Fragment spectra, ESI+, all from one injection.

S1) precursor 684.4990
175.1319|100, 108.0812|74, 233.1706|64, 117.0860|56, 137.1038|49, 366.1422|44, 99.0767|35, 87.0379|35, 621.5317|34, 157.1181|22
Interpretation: Small ions: 108.0812 C7H10N+. Retention time: 397 s.

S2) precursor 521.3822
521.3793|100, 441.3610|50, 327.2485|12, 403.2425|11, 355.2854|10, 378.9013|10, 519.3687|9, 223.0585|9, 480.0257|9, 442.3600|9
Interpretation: Best ion formula, uncertain: C29H54NaO6+. A better scan would help confirm this. Retention time: 399 s.

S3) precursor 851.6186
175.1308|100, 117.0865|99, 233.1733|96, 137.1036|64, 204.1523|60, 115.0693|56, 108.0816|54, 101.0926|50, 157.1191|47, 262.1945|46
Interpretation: Small ions: 108.0816 C7H10N+. Retention time: 401 s.

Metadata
Source: Homo sapiens
Instrument: maXis
Sample metadata: material: skin; clinical group: healthy
Title: DrugMetabolism
Keywords: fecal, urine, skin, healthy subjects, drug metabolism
